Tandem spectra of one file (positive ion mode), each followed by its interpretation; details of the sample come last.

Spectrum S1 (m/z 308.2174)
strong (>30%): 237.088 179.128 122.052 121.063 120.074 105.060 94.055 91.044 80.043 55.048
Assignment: Tentative composition C18H30NO3+. This scan alone may not settle the call. Much of the strong signal is not assigned to this ion. RT = 1.6 min

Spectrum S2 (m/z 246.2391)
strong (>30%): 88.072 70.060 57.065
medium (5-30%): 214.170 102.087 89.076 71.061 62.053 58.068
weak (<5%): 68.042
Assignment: Tentative composition C14H32NO2+. This scan alone may not settle the call. Much of the strong signal is not assigned to this ion. RT = 1.7 min

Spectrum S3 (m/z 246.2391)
strong (>30%): 70.064 [C4H8N+] 57.067
medium (5-30%): 204.069 167.064 134.043 122.034 68.047 58.063 [C3H8N+]
weak (<5%): 205.069
Assignment: Composition C14H32NO2+; not identified further. This scan alone may not settle the call. (p = 0.93). RT = 1.7 min.
Ranked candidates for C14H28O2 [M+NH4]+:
  Ethyl dodecanoate, CCCCCCCCCCCC(=O)OCC, p=0.30
  Hexyl octanoate, CCCCCCCC(=O)OCCCCCC, p=0.06
  Heptyl heptanoate, CCCCCCCOC(=O)CCCCCC, p=0.03
  none of these, p=0.61

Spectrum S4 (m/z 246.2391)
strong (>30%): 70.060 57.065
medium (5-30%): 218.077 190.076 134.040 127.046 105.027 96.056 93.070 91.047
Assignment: Tentative composition C14H32NO2+. This scan alone may not settle the call. Much of the strong signal is not assigned to this ion. RT = 1.7 min

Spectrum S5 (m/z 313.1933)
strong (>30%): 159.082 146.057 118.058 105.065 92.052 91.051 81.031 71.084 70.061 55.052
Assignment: Fragments with one fitting formula: 71.084 C5H11+, 55.052 C4H7+. Formula: undetermined. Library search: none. RT = 1.8 min

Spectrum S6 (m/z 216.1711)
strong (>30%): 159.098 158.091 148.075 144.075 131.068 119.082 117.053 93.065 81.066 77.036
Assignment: Fragments with one fitting formula: 144.075 C5H10N3O2+. Formula: undetermined. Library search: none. RT = 1.9 min

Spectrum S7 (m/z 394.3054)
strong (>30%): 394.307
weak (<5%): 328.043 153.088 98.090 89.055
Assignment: Tentative composition C27H40NO+. This scan alone may not settle the call. RT = 1.9 min

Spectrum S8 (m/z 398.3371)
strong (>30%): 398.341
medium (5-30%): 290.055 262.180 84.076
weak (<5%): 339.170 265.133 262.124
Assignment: Composition C27H44NO+; not identified further. This scan alone may not settle the call. RT = 1.9 min

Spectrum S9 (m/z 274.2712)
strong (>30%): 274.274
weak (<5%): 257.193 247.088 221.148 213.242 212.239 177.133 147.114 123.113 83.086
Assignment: Tentative composition C16H36NO2+. This scan alone may not settle the call. RT = 2.0 min

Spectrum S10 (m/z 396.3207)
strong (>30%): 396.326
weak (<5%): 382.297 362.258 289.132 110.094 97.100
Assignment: Tentative composition C27H42NO+. This scan alone may not settle the call. RT = 2.0 min

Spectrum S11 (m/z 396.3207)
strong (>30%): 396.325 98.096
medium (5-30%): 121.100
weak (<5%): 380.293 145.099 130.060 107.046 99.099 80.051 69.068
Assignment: Fragments with one fitting formula: 98.096 C6H12N+. Formula candidates: C22H42N3O3+ 0.34. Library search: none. RT = 2.0 min

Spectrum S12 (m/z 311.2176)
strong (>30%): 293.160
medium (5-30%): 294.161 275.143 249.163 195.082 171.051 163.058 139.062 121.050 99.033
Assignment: Tentative composition C18H31O4+. This scan alone may not settle the call. Much of the strong signal is not assigned to this ion. RT = 2.0 min

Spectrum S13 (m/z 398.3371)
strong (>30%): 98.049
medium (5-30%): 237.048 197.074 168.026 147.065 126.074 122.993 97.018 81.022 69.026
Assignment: Tentative composition C27H44NO+. This scan alone may not settle the call. RT = 2.0 min

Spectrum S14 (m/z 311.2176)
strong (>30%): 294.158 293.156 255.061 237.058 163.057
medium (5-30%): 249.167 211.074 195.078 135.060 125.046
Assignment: Tentative composition C18H31O4+. This scan alone may not settle the call. Much of the strong signal is not assigned to this ion. RT = 2.0 min

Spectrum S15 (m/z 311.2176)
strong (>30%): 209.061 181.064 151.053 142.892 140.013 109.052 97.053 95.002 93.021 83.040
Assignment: Tentative composition C18H31O4+. This scan alone may not settle the call. Much of the strong signal is not assigned to this ion. RT = 2.0 min

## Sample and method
Organism or sample type: Antarctic bacteria
Acquired on: Agilent QTOF
Preparation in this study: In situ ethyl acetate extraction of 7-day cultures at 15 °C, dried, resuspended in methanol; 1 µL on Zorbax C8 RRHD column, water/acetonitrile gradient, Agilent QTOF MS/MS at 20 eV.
Treatment: sodium nitroprusside (SNP)
Dataset: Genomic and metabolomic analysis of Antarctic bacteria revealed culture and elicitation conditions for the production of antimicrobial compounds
Tags: Metabolome, Antarctic, Bacteria
